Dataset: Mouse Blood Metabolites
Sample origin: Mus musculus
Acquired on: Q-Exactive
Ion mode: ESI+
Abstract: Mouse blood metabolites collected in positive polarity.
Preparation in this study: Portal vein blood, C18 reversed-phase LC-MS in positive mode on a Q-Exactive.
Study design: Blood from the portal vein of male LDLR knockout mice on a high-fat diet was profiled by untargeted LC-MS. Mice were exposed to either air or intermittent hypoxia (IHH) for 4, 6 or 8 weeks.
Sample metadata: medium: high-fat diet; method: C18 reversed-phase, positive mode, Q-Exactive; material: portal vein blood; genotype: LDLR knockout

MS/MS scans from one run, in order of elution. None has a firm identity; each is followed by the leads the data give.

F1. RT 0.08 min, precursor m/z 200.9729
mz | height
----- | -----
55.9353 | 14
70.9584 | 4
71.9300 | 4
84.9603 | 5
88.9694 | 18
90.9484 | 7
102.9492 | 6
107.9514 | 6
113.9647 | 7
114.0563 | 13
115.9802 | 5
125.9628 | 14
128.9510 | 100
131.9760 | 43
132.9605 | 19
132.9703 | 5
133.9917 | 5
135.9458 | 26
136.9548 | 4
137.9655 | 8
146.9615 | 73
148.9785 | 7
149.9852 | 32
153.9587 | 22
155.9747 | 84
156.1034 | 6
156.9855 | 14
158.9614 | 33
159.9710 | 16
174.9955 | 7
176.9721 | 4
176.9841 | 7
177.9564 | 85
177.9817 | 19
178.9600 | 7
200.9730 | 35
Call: Likely inorganic or metal-containing ion. This scan alone may not settle the call. Confidence 0.78.

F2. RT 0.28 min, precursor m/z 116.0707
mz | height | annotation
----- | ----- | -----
70.0654 | 100 | C4H8N+ loss of CH2O2
71.0687 | 5 | 
72.0810 | 16 | C4H10N+ loss of CO2
116.0707 | 31 | C5H10NO2+ (precursor)
Call: [M+H]+ of C5H9NO2; best candidate, uncertain: Proline, O=C(O)C1CCCN1. Class: Carboxylic acids and derivatives. Confidence 0.65.
Candidates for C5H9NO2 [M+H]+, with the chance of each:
- Proline, O=C(O)C1CCCN1 (0.65)
- 2-imino-3-methylbutanoic acid, CC(C)C(=N)C(=O)O (0.04)
- 2-(prop-1-enylamino)acetic acid, CC=CNCC(=O)O (0.03)
- other (0.28)

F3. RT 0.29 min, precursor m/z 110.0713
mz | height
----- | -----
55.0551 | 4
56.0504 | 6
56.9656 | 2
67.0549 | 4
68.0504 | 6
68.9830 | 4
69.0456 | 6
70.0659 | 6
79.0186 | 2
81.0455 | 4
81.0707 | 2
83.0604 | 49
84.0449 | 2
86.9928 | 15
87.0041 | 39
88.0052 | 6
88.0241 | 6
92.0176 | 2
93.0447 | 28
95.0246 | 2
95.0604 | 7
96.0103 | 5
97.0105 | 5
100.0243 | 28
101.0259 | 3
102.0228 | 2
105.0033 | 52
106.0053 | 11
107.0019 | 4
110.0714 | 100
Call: Best ion formula, uncertain: C5H8N3+. May be an in-source fragment.

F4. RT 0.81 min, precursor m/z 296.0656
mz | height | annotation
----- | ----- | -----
60.9984 | 5 | 
86.0972 | 22 | C5H12N+
104.1071 | 100 | C5H14NO+
111.1469 | 6 | 
120.0819 | 8 | C8H10N+
129.1039 | 7 | 
136.0638 | 51 | 
158.9978 | 10 | 
169.7958 | 8 | 
180.9066 | 9 | 
193.1110 | 11 | 
236.9959 | 24 | 
239.1155 | 13 | 
250.7775 | 6 | 
Call: [M+K]+ of C8H20NO6P; best candidate, uncertain: Glycero-3-phosphocholine, C[N+](C)(C)CCOP(=O)([O-])OCC(O)CO. This ion alone may not settle the call. Confidence 0.68.

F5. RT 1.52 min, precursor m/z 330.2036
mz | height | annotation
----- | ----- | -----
56.0506 | 5 | C3H6N+
70.0654 | 100 | C4H8N+
70.9291 | 4 | 
72.0815 | 10 | C4H10N+
74.0608 | 11 | C3H8NO+
84.0449 | 9 | C4H6NO+
84.0816 | 6 | C5H10N+
86.0974 | 31 | C5H12N+
91.9261 | 5 | 
95.0867 | 5 | C7H11+
110.0725 | 6 | 
115.9680 | 4 | 
120.0810 | 40 | C8H10N+
121.0853 | 5 | 
129.1036 | 10 | 
132.1033 | 5 | 
153.1037 | 5 | 
171.1155 | 27 | 
199.1108 | 28 | 
229.1549 | 91 | C11H21N2O3+
230.1606 | 7 | 
232.9994 | 6 | 
308.9027 | 6 | 
312.9828 | 5 | 
314.0857 | 7 | 
330.2085 | 28 | 
Call: C15H28N3O5+; most likely C15H27N3O5 as [M+H]+. No structure assigned. Class: Carboxylic acids and derivatives. Confidence 0.97.
Candidates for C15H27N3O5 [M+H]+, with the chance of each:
- Thr-Pro-Ile, CCC(C)C(NC(=O)C1CCCN1C(=O)C(N)C(C)O)C(=O)O (0.27)
- Thr-Pro-Leu, CC(C)CC(NC(=O)C1CCCN1C(=O)C(N)C(C)O)C(=O)O (0.15)
- other (0.58)

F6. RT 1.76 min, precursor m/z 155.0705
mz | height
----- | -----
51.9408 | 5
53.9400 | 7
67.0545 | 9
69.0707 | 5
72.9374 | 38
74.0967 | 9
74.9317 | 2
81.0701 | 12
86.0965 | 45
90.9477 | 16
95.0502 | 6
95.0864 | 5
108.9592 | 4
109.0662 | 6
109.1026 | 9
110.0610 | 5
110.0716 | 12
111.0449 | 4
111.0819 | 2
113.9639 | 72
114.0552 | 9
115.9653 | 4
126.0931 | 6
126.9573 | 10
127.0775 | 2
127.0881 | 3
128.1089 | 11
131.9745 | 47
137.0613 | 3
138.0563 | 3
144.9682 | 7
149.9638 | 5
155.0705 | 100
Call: Neutral losses: C2H2O3 to 81.0701. Small ions: 114.0552 C5H8NO2+, 111.0449 C6H7O2+, 110.0610 C6H8NO+, 95.0864 C7H11+, 95.0502 C6H7O+, 81.0701 C6H9+, 69.0707 C5H9+, 67.0545 C5H7+.

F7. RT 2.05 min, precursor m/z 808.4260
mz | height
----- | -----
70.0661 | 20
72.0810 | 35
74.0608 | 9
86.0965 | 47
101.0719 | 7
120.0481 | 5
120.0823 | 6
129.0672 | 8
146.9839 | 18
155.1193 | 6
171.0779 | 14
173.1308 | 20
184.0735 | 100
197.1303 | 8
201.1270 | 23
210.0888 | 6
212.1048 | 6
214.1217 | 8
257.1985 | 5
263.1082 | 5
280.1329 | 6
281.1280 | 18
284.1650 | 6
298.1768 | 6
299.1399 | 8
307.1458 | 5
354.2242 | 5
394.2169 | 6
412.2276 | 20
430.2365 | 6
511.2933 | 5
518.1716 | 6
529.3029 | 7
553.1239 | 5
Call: Small ions: 101.0719 C4H9N2O+, 86.0965 C5H12N+, 74.0608 C3H8NO+, 72.0810 C4H10N+, 70.0661 C4H8N+.

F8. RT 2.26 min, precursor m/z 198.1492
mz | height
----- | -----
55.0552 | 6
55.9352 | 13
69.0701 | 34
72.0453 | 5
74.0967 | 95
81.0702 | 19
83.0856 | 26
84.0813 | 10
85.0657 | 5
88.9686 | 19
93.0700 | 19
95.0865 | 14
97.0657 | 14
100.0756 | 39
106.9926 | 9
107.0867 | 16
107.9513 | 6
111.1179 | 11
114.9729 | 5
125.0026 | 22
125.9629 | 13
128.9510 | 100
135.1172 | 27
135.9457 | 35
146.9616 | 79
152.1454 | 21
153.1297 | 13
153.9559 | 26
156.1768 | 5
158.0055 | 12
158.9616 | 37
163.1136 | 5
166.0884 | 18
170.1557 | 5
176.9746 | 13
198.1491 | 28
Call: Best ion formula, uncertain: C11H20NO2+. This scan alone may not settle the call. Some main peaks are unassigned, so the spectrum may be mixed.

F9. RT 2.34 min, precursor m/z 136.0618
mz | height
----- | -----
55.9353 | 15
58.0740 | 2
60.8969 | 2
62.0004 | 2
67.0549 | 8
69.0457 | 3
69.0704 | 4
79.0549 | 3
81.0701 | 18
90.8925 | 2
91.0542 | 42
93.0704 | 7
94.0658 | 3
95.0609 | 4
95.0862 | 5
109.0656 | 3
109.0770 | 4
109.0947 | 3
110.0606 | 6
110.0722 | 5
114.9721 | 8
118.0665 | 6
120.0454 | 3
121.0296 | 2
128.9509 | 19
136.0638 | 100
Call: Best ion formula, uncertain: C5H6N5+. This scan alone may not settle the call.

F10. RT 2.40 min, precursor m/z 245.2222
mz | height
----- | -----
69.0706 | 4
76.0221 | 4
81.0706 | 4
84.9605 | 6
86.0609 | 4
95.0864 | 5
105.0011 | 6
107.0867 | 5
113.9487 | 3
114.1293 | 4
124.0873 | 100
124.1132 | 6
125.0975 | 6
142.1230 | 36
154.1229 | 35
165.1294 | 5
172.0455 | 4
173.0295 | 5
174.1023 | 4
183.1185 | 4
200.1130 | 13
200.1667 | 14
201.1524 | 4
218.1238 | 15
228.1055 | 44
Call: No annotation.

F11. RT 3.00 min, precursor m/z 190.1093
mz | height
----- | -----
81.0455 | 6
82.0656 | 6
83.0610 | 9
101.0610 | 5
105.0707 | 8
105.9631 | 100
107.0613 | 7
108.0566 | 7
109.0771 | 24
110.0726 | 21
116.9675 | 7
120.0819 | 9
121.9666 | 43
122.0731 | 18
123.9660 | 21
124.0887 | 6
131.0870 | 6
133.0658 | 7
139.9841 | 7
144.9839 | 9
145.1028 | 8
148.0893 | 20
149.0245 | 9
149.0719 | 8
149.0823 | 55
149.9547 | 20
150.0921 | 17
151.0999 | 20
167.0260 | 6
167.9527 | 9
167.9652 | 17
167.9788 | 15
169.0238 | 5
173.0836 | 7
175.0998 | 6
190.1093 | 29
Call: Best ion formula, uncertain: C9H12N5+. This ion alone may not settle the call. Some main peaks are unassigned, so the spectrum may be mixed.

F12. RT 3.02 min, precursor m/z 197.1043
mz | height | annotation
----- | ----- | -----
57.0707 | 10 | C4H9+
59.0613 | 9 | C2H7N2+
69.0708 | 11 | C5H9+
70.0661 | 16 | C4H8N+
72.0817 | 20 | C4H10N+
74.0967 | 31 | 
83.0864 | 10 | C6H11+
85.0766 | 5 | C4H9N2+
86.0968 | 7 | C5H12N+
95.0615 | 10 | C5H7N2+
95.0865 | 10 | 
96.0567 | 11 | 
97.0765 | 7 | C5H9N2+
109.0774 | 12 | 
110.0729 | 12 | 
111.0917 | 23 | C6H11N2+ loss of C2H2N2O2
112.0871 | 26 | C5H10N3+ loss of C3H3NO2
113.0824 | 53 | C4H9N4+ loss of C4H4O2
113.1087 | 13 | 
113.9652 | 11 | 
114.1036 | 5 | C5H12N3+ loss of C3HNO2
137.0825 | 95 | C6H9N4+ loss of C2H4O2
137.1091 | 5 | 
138.0676 | 9 | 
138.1046 | 26 | 
151.0994 | 5 | 
153.1134 | 19 | C7H13N4+ loss of CO2
154.0991 | 5 | 
154.1355 | 5 | 
155.0928 | 62 | C6H11N4O+ loss of C2H2O
155.1310 | 11 | 
179.0931 | 100 | C8H11N4O+ loss of H2O
179.1310 | 6 | 
180.0992 | 14 | 
181.1460 | 9 | 
197.1042 | 25 | C8H13N4O2+ (precursor)
Call: C8H13N4O2+; most likely C8H12N4O2 as [M+H]+. No structure assigned. Confidence 0.85.

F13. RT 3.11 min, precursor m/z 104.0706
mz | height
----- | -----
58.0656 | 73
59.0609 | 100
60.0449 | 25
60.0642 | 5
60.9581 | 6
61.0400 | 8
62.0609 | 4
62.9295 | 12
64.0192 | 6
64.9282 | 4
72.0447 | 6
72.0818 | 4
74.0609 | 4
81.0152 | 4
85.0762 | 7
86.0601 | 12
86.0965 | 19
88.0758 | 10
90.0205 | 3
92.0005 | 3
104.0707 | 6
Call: C4H10NO2+; most likely C4H9NO2 as [M+H]+. No structure assigned.

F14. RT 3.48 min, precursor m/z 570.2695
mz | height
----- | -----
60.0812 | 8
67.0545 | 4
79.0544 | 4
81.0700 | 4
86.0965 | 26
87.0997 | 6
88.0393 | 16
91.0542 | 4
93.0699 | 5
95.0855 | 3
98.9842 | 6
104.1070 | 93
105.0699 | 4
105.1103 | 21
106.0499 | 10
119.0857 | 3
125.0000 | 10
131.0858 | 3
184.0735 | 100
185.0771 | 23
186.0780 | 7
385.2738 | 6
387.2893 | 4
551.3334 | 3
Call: Small ions: 106.0499 C3H8NO3+, 104.1070 C5H14NO+, 88.0393 C3H6NO2+, 86.0965 C5H12N+, 60.0812 C3H10N+.

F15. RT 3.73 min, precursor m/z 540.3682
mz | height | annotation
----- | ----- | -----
60.0812 | 5 | C3H10N+
86.0965 | 20 | C5H12N+
104.1070 | 100 | C5H14NO+
105.1103 | 5 | 
125.0000 | 7 | C2H6O4P+
184.0736 | 66 | C5H15NO4P+
185.0770 | 5 | 
240.0995 | 4 | 
540.3666 | 12 | C26H55NO8P+ (precursor)
Call: C26H55NO8P+; most likely C26H54NO8P as [M+H]+. No structure assigned. Class: Glycerophospholipids. Confidence 0.94.

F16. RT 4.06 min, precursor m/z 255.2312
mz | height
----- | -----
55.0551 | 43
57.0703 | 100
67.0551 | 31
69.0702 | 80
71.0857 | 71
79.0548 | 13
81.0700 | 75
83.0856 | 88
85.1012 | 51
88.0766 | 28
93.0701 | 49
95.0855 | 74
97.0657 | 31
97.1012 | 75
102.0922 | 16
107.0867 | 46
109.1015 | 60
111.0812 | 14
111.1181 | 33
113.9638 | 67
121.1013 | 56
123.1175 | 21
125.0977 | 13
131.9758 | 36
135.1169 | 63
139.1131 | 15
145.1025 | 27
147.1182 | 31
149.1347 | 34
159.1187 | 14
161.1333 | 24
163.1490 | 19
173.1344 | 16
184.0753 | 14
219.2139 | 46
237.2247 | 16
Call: Small ions: 123.1175 C9H15+, 111.0812 C7H11O+, 109.1015 C8H13+, 97.1012 C7H13+, 97.0657 C6H9O+, 95.0855 C7H11+, 85.1012 C6H13+, 83.0856 C6H11+, 81.0700 C6H9+, 71.0857 C5H11+, 69.0702 C5H9+, 67.0551 C5H7+, 57.0703 C4H9+, 55.0551 C4H7+.
